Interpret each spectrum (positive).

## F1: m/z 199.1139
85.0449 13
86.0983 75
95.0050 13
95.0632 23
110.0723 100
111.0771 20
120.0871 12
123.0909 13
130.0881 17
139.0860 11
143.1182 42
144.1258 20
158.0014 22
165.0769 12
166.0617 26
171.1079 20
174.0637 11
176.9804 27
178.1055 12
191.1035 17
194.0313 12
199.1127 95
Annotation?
Formula: undetermined. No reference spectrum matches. It comes off at 1.8 min.

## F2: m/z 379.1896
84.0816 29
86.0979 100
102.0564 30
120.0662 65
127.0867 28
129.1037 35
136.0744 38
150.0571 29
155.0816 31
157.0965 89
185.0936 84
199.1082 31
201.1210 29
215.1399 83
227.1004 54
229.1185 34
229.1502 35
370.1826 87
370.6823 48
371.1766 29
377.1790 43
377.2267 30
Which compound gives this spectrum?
Fragments with one fitting formula: 155.0816 C7H11N2O2+, 127.0867 C6H11N2O+, 120.0662 C4H10NO3+, 84.0816 C5H10N+. Formula: undetermined. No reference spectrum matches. It comes off at 2.3 min.

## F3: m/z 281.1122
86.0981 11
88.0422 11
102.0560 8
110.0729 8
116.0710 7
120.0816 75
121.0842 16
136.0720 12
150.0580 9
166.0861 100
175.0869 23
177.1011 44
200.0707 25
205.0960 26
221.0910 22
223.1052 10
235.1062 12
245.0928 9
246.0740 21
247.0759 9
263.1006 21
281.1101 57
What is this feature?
Neutral losses: CH2O2 to 235.1062, C2H4O2 to 221.0910. Fragments with one fitting formula: 120.0816 C8H10N+, 116.0710 C5H10NO2+. Formula: undetermined. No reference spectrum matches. It comes off at 1.9 min.

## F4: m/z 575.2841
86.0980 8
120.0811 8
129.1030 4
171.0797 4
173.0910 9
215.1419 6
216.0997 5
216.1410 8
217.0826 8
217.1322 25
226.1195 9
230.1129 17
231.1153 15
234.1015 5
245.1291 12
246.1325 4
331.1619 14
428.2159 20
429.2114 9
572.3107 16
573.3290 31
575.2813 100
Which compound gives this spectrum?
Ion formula probably C27H39N6O8+. The call may need more than this one scan. Confidence 0.53. It comes off at 2.3 min.
Assigned peaks: 120.0811: C8H10N+; 129.1030: C6H13N2O+; 215.1419: C13H17N3+•; 217.1322: C11H15N5+•; 226.1195: C10H16N3O3+; 230.1129: C9H16N3O4+; 245.1291: C14H17N2O2+; 331.1619: C13H23N4O6+; 575.2813: precursor
Possible structures for C27H38N6O8 [M+H]+ (probability): NC(=O)CCC(NC(=O)C1CCCN1C(=O)C1CCCN1C(=O)C(N)Cc1ccccc1)C(=O)NC(CO)C(=O)O: 33%; something else: 67%

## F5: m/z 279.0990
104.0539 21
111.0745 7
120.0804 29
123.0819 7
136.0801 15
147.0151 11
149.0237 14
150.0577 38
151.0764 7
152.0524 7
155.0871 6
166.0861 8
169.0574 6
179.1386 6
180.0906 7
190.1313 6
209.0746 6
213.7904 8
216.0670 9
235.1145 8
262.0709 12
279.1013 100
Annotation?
Neutral losses: C5H7NO3 to 150.0577. Fragments with one fitting formula: 120.0804 C8H10N+. Formula: undetermined. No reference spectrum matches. It comes off at 1.0 min.

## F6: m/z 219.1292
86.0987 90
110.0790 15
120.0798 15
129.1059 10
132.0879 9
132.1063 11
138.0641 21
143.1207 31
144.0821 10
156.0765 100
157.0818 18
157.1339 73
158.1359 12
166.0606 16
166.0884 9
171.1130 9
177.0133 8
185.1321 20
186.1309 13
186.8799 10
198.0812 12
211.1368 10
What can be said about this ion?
Fragments with one fitting formula: 157.1339 C8H17N2O+. Formula: undetermined. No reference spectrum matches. It comes off at 1.9 min.

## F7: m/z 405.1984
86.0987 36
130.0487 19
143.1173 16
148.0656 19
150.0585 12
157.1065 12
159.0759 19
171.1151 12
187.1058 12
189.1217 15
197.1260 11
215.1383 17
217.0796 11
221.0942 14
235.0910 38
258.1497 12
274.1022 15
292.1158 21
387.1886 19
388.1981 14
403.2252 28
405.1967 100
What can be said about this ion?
Ion formula probably C16H29N4O8+. It comes off at 1.7 min.

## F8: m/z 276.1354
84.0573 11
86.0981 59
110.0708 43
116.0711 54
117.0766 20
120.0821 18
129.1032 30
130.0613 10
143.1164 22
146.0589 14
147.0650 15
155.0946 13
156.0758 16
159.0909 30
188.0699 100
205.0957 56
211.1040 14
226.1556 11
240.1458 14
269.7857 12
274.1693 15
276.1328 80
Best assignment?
Fragments with one fitting formula: 116.0711 C5H10NO2+, 110.0708 C5H8N3+. Formula: undetermined. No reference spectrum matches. It comes off at 2.2 min.

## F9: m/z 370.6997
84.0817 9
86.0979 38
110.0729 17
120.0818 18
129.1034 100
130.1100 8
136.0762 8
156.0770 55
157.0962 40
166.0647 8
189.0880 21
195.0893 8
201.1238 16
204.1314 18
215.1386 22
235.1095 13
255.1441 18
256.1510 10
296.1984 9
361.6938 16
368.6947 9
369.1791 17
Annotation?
Fragments with one fitting formula: 156.0770 C6H10N3O2+, 136.0762 C8H10NO+. Formula: undetermined. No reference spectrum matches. It comes off at 2.3 min.

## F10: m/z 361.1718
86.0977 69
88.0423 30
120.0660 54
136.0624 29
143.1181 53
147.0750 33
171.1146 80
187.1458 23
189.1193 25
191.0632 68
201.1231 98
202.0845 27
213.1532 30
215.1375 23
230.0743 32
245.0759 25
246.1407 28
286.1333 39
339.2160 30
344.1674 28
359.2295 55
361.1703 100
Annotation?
Fragments with one fitting formula: 143.1181 C7H15N2O+, 120.0660 C4H10NO3+. Formula: undetermined. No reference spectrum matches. It comes off at 1.6 min.

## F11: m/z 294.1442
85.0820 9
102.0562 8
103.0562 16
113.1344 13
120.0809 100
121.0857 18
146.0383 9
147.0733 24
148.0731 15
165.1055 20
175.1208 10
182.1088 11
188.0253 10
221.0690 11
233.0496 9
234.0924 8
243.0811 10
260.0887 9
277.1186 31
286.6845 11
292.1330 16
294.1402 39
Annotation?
Ion C14H20N3O4+, likely [M+H]+ of C14H19N3O4; structure open. Class: Carboxylic acids and derivatives. Confidence 0.81. It comes off at 1.5 min.
Assigned peaks: 120.0809: C8H10N+; 221.0690: C11H11NO4+•; 277.1186: C14H17N2O4+
Possible structures for C14H19N3O4 [M+H]+ (probability): Phenylalanyl-Gamma-glutamate, NC(CCC(=O)NC(=O)C(N)Cc1ccccc1)C(=O)O: 7%; Phe-Gln, NC(=O)CCC(NC(=O)C(N)Cc1ccccc1)C(=O)O: 4%; Phe-Gly-Ala, CC(NC(=O)CNC(=O)C(N)Cc1ccccc1)C(=O)O: 4%; something else: 85%

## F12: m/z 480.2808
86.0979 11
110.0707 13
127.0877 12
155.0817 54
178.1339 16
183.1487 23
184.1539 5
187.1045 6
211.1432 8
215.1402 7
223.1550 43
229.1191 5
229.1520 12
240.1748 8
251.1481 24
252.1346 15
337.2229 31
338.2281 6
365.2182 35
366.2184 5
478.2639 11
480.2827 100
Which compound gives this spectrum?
[M+H]+ of C23H37N5O6; a weak lead is CCC(C)C(NC(=O)C1CCCN1C(=O)CNC(=O)C1CCCN1)C(=O)N1CCCC1C(=O)O or something close to it. Class: Polypeptides. Confidence 0.52. It comes off at 2.7 min.
Assigned peaks: 110.0707: C5H8N3+; 155.0817: C7H11N2O2+; 178.1339: C10H16N3+; 183.1487: C10H19N2O+; 211.1432: C9H17N5O+•; 215.1402: C10H19N2O3+; 229.1191: C10H17N2O4+; 240.1748: C17H22N+; 252.1346: C12H18N3O3+; 337.2229: C17H29N4O3+; 365.2182: C18H29N4O4+; 366.2184: C22H28N3O2+; 480.2827: precursor
Possible structures for C23H37N5O6 [M+H]+ (probability): CCC(C)C(NC(=O)C1CCCN1C(=O)CNC(=O)C1CCCN1)C(=O)N1CCCC1C(=O)O: 35%; CC(C)CC(NC(=O)C1CCCN1C(=O)CNC(=O)C1CCCN1)C(=O)N1CCCC1C(=O)O (in silico): 4%; something else: 61%

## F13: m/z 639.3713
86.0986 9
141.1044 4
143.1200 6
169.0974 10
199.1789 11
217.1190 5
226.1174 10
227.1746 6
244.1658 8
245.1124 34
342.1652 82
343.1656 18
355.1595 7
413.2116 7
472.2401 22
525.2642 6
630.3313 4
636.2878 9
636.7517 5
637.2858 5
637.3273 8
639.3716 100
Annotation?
Ion C30H51N6O9+, likely [M+H]+ of C30H50N6O9; structure open. Class: Polypeptides. This scan alone may not settle the call. Confidence 0.84. It comes off at 2.6 min.
Assigned peaks: 169.0974: C8H13N2O2+; 226.1174: C8H14N6O2+•; 244.1658: C11H22N3O3+; 342.1652: C15H24N3O6+; 472.2401: C20H34N5O8+; 639.3716: precursor

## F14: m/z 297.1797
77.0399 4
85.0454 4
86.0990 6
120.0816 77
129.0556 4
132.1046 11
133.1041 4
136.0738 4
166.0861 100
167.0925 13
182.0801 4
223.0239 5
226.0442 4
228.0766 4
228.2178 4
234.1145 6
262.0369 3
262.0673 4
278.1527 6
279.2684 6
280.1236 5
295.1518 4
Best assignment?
Fragments with one fitting formula: 120.0816 C8H10N+. Tentative formulas, best first: C15H25N2O4+ (35% of fragment height). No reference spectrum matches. It comes off at 0.7 min.

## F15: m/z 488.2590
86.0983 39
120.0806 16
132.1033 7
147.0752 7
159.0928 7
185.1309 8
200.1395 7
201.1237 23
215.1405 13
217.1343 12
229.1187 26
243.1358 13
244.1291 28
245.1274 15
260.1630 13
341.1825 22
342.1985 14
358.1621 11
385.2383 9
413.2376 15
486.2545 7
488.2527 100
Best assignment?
Fragments with one fitting formula: 120.0806 C8H10N+. Formula: undetermined. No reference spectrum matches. It comes off at 2.6 min.

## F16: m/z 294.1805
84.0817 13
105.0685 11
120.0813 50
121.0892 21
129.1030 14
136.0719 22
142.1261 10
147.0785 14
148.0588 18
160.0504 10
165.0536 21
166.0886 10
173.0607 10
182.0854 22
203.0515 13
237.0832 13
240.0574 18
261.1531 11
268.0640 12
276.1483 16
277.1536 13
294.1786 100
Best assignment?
Neutral losses: NH3 to 277.1536. Fragments with one fitting formula: 129.1030 C6H13N2O+, 120.0813 C8H10N+. Formula: undetermined. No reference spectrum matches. It comes off at 1.1 min.

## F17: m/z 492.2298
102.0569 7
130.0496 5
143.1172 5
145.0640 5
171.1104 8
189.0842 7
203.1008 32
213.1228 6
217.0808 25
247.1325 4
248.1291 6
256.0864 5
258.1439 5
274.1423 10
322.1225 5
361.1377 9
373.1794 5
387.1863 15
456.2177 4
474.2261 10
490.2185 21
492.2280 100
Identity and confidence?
Ion C19H34N5O10+, likely [M+H]+ of C19H33N5O10; structure open. Class: Polypeptides. This scan alone may not settle the call. Confidence 0.92. It comes off at 1.6 min.
Assigned peaks: 130.0496: C5H8NO3+; 143.1172: C7H15N2O+; 213.1228: C10H17N2O3+; 217.0808: C6H11N5O4+•; 247.1325: C15H19O3+; 248.1291: C14H18NO3+; 256.0864: C17H10N3+; 258.1439: C11H20N3O4+; 387.1863: C16H27N4O7+; 492.2280: precursor

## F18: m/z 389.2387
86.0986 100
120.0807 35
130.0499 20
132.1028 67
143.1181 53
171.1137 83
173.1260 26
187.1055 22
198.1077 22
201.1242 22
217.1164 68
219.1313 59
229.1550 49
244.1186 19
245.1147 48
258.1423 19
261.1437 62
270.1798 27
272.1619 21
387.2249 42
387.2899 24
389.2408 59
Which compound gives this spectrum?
Ion formula probably C17H33N4O6+. It comes off at 2.2 min.

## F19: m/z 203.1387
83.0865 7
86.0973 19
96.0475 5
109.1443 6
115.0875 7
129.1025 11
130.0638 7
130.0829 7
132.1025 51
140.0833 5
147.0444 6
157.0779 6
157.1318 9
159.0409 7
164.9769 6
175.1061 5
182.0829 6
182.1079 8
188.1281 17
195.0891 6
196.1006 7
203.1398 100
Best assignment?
Ion C9H19N2O3+, likely [M+H]+ of C9H18N2O3; structure open. It comes off at 1.7 min.

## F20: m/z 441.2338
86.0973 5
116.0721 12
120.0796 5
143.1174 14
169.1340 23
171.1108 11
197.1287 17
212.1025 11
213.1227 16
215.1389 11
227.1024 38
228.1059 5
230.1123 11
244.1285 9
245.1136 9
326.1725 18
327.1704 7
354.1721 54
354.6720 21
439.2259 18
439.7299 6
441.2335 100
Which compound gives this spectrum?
Ion C20H33N4O7+, likely [M+H]+ of C20H32N4O7; structure open. This scan alone may not settle the call. Confidence 0.92. It comes off at 2.0 min.
Assigned peaks: 86.0973: C5H12N+; 143.1174: C7H15N2O+; 169.1340: C9H17N2O+; 197.1287: C10H17N2O2+; 212.1025: C9H14N3O3+; 213.1227: C10H17N2O3+; 215.1389: C10H19N2O3+; 227.1024: C10H15N2O4+; 244.1285: C10H18N3O4+; 245.1136: C10H17N2O5+; 327.1704: C19H23N2O3+; 441.2335: precursor
Possible structures for C20H32N4O7 [M+H]+ (probability): CC(C)C(NC(=O)C1CCCN1)C(=O)NC(CCC(=O)O)C(=O)N1CCCC1C(=O)O (in silico): 13%; something else: 87%

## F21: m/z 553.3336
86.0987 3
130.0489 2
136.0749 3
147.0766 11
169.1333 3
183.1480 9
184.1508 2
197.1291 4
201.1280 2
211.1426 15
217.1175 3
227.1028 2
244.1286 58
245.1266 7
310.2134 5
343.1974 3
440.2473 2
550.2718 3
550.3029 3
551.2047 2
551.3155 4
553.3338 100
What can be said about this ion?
[M+H]+ of C26H44N6O7; a weak lead is CC(C)CC(N)C(=O)N1CCCC1C(=O)NC(C(=O)N1CCCC1C(=O)NC(CCC(N)=O)C(=O)O)C(C)C or something close to it. Confidence 0.52. It comes off at 2.5 min.
Assigned peaks: 136.0749: C8H10NO+; 147.0766: C5H11N2O3+; 169.1333: C9H17N2O+; 197.1291: C10H17N2O2+; 211.1426: C9H17N5O+•; 244.1286: C10H18N3O4+; 310.2134: C16H28N3O3+; 343.1974: C15H27N4O5+; 553.3338: precursor
Possible structures for C26H44N6O7 [M+H]+ (probability): CC(C)CC(N)C(=O)N1CCCC1C(=O)NC(C(=O)N1CCCC1C(=O)NC(CCC(N)=O)C(=O)O)C(C)C: 52%; CCC(C)C(N)C(=O)N1CCCC1C(=O)NC(C(=O)N1CCCC1C(=O)NC(CCC(N)=O)C(=O)O)C(C)C (in silico): 7%; something else: 41%

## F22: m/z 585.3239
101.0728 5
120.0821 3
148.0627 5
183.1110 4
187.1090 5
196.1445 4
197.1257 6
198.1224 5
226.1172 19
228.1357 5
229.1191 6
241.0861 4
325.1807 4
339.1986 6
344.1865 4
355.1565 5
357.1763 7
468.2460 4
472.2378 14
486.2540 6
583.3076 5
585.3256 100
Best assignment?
Ion formula probably C26H45N6O9+. Confidence 0.53. It comes off at 2.5 min.
Assigned peaks: 148.0627: C6H6N5+; 183.1110: C7H13N5O+•; 196.1445: C10H18N3O+; 198.1224: C7H14N6O+•; 241.0861: C15H13O3+; 339.1986: C11H27N6O6+; 344.1865: C20H26NO4+; 355.1565: C10H23N6O8+; 357.1763: C15H25N4O6+; 468.2460: C21H34N5O7+; 486.2540: C21H36N5O8+; 585.3256: precursor
Possible structures for C26H44N6O9 [M+H]+ (probability): CC(C)CC(NC(=O)C(CCC(N)=O)NC(=O)C1CCCN1C(=O)C(N)C(C)C)C(=O)NC(CCC(=O)O)C(=O)O: 8%; CC(C)CC(N)C(=O)N1CCCC1C(=O)NC(CCC(N)=O)C(=O)NC(CCC(=O)O)C(=O)NC(C(=O)O)C(C)C (in silico): 5%; something else: 87%

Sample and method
Species: Mus musculus
Mass spectrometer: maXis
Preparation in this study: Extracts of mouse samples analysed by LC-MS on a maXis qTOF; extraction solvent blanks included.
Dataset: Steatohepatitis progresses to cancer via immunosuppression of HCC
Tags: HCC, NAFLD, NASH
Accession: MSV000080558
